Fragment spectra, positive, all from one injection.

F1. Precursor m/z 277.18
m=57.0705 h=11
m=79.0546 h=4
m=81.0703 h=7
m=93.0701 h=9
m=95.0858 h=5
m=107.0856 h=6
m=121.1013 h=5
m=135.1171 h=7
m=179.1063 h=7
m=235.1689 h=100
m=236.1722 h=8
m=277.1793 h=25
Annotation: By mass alone: 107.0856 C8H11+, 93.0701 C7H9+, 81.0703 C6H9+, 57.0705 C4H9+. Retention 4.4 min.

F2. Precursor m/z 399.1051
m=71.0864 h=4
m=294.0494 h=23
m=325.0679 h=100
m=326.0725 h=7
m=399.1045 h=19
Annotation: Not annotated. Retention 4.2 min.

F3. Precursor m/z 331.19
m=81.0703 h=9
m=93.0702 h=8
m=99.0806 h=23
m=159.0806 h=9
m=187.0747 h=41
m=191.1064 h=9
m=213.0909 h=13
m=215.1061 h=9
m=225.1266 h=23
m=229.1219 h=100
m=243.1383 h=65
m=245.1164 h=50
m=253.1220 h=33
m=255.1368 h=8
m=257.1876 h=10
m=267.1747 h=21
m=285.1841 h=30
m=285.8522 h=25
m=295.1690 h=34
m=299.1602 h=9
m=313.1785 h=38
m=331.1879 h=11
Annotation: By mass alone: 99.0806 C6H11O+, 93.0702 C7H9+, 81.0703 C6H9+. Retention 4.4 min.

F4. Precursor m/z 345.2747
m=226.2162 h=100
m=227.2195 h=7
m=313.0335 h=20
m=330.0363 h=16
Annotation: Not annotated. Retention 4.2 min.

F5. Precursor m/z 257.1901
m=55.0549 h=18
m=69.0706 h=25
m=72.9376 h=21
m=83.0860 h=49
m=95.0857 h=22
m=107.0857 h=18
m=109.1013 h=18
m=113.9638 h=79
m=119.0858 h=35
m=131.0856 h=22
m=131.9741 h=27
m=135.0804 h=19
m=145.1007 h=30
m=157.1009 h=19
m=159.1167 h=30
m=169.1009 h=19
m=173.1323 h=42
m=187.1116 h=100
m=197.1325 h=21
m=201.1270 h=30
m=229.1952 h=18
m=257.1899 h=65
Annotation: By mass alone: 173.1323 C13H17+, 169.1009 C13H13+, 159.1167 C12H15+, 157.1009 C12H13+, 135.0804 C9H11O+, 131.0856 C10H11+, 119.0858 C9H11+, 109.1013 C8H13+, 107.0857 C8H11+, 95.0857 C7H11+, 83.0860 C6H11+, 69.0706 C5H9+, 55.0549 C4H7+. Retention 4.2 min.

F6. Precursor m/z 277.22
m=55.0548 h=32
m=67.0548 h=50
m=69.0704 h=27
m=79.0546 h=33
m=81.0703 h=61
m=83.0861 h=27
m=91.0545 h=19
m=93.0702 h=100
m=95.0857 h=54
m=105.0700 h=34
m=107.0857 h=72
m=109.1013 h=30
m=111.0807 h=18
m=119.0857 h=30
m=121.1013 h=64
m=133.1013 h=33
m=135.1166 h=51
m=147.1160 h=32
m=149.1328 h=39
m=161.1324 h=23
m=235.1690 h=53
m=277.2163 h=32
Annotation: By mass alone: 69.0704 C5H9+, 67.0548 C5H7+, 55.0548 C4H7+. Retention 4.4 min.

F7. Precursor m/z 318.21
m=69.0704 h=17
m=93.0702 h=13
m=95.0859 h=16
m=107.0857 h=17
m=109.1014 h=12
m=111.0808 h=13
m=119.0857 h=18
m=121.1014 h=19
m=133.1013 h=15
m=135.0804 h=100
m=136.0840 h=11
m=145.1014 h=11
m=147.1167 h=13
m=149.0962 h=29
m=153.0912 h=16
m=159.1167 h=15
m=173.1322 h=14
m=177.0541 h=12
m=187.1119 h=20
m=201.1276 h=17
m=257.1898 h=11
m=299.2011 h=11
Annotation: By mass alone: 111.0808 C7H11O+, 109.1014 C8H13+, 107.0857 C8H11+, 95.0859 C7H11+, 93.0702 C7H9+, 69.0704 C5H9+. Retention 4.2 min.

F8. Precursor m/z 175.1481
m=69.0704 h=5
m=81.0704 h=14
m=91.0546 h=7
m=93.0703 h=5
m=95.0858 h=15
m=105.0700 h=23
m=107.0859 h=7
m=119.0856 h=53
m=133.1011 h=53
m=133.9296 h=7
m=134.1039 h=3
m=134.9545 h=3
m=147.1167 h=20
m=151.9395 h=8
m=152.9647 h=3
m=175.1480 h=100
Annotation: By mass alone: 147.1167 C11H15+, 119.0856 C9H11+, 107.0859 C8H11+, 105.0700 C8H9+, 95.0858 C7H11+, 93.0703 C7H9+, 91.0546 C7H7+, 81.0704 C6H9+, 69.0704 C5H9+. Retention 4.3 min.

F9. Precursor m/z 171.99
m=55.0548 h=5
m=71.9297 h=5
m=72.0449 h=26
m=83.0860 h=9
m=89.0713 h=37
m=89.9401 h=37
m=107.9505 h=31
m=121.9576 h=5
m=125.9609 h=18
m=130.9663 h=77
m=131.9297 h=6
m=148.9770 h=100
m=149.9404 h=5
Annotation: Likely inorganic or metal-containing ion. Retention 4.2 min.

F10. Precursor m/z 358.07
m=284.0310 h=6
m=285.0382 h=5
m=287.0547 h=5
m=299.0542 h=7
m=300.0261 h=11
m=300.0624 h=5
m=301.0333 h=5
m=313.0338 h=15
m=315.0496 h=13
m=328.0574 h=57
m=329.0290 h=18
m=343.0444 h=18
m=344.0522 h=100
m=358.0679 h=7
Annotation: Probably not a sample metabolite as such: iron adduct ion, FeC14H22O7+. Retention 4.2 min.

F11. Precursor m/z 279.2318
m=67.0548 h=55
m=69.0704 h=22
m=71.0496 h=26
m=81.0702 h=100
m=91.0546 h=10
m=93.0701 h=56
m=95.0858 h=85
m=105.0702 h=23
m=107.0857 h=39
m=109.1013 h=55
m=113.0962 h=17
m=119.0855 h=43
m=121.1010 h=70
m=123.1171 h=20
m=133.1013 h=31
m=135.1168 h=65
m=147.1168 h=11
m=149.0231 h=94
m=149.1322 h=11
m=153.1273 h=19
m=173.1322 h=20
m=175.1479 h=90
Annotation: By mass alone: 149.1322 C11H17+, 147.1168 C11H15+, 123.1171 C9H15+, 119.0855 C9H11+, 113.0962 C7H13O+, 109.1013 C8H13+, 107.0857 C8H11+, 105.0702 C8H9+, 95.0858 C7H11+, 93.0701 C7H9+, 91.0546 C7H7+, 81.0702 C6H9+, 71.0496 C4H7O+, 69.0704 C5H9+, 67.0548 C5H7+. Retention 4.5 min.

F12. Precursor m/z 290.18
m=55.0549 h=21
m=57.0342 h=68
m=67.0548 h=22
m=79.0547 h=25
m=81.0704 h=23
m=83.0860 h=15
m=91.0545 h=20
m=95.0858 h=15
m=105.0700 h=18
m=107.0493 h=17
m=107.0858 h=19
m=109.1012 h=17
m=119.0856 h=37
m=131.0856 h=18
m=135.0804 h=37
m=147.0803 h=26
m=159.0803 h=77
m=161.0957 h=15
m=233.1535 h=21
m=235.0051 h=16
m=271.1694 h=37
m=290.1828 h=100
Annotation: By mass alone: 109.1012 C8H13+, 95.0858 C7H11+, 83.0860 C6H11+, 81.0704 C6H9+, 79.0547 C6H7+, 67.0548 C5H7+, 57.0342 C3H5O+, 55.0549 C4H7+. Retention 4.3 min.

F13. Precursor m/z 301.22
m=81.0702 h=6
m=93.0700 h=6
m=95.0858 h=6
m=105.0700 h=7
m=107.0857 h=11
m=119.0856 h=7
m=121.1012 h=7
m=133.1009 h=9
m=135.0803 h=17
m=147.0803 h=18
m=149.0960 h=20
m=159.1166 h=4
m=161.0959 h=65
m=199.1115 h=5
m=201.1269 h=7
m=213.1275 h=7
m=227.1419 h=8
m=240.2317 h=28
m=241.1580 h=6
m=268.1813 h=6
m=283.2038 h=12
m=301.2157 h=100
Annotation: By mass alone: 95.0858 C7H11+, 93.0700 C7H9+, 81.0702 C6H9+. Retention 4.4 min.

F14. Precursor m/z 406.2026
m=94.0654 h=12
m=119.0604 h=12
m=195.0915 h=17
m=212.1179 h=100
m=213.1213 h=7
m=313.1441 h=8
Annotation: By mass alone: 119.0604 C7H7N2+, 94.0654 C6H8N+. Retention 4.2 min.

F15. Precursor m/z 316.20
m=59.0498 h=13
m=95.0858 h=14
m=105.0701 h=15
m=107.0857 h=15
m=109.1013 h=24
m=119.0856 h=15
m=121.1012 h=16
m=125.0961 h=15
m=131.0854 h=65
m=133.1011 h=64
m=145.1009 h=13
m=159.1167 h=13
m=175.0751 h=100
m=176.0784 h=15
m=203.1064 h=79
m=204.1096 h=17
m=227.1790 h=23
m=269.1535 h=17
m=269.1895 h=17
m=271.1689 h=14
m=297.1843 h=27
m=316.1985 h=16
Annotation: The ion is C20H27O3+. What was isolated is the M+1 isotope of that ion. Retention 4.5 min.

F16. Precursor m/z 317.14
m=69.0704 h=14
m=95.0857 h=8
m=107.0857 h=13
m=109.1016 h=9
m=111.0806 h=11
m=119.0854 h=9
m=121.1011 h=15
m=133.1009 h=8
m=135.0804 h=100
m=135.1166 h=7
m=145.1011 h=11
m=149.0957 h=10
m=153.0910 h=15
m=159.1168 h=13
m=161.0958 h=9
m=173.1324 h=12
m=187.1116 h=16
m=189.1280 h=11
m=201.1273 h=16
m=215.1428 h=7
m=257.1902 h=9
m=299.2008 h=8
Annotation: By mass alone: 173.1324 C13H17+, 159.1168 C12H15+, 145.1011 C11H13+, 135.0804 C9H11O+, 119.0854 C9H11+, 111.0806 C7H11O+, 109.1016 C8H13+, 107.0857 C8H11+, 95.0857 C7H11+, 69.0704 C5H9+. Retention 4.2 min.

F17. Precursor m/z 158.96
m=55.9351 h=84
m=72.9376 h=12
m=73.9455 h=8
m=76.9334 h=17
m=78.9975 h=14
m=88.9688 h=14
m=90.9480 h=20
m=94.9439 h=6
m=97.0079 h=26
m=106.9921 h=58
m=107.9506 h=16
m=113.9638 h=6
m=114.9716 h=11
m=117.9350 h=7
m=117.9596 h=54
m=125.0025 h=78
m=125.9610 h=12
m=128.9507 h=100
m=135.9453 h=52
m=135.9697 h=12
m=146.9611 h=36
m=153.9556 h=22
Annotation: Likely inorganic or metal-containing ion. Retention 4.4 min.

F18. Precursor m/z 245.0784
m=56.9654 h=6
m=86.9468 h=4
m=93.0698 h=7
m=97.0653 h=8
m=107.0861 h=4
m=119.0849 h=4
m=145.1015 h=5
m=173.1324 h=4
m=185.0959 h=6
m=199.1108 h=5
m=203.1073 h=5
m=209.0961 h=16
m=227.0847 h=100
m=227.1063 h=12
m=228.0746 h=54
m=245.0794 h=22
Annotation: By mass alone: 145.1015 C11H13+, 97.0653 C6H9O+, 93.0698 C7H9+. Retention 4.2 min.

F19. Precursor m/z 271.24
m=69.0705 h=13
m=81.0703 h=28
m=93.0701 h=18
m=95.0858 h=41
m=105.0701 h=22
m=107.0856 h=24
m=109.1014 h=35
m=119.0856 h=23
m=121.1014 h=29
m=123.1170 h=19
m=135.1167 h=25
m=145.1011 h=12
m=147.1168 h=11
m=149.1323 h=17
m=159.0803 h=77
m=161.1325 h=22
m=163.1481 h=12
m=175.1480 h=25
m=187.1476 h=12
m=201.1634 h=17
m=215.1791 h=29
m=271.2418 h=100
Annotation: By mass alone: 163.1481 C12H19+, 149.1323 C11H17+, 145.1011 C11H13+, 123.1170 C9H15+, 109.1014 C8H13+, 107.0856 C8H11+, 95.0858 C7H11+, 93.0701 C7H9+, 81.0703 C6H9+, 69.0705 C5H9+. Retention 4.3 min.

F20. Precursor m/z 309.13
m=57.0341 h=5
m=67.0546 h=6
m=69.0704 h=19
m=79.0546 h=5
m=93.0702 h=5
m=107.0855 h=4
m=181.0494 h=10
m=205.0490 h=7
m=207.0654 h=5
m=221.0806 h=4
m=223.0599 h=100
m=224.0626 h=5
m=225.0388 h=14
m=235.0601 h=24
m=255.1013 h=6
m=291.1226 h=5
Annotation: By mass alone: 69.0704 C5H9+, 67.0546 C5H7+. Retention 4.3 min.

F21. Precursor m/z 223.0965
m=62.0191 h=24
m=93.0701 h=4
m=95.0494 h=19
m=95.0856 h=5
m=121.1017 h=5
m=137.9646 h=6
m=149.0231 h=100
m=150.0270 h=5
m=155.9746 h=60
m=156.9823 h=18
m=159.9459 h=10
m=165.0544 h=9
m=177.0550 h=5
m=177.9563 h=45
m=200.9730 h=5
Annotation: By mass alone: 95.0856 C7H11+, 95.0494 C6H7O+. Retention 4.2 min.

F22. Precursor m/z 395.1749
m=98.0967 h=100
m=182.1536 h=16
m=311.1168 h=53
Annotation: By mass alone: 98.0967 C6H12N+. Retention 4.2 min.

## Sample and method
Sample origin: Euphorbiaceae
Instrument: Q-Exactive Plus
Preparation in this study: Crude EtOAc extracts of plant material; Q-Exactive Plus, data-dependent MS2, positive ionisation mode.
Material: plant crude extract
Extract: ethyl acetate
Method: Q-Exactive Plus, ddMS2, positive mode
Setting: New Caledonia
Dataset: New Caledonian Euphorbiaceae part1
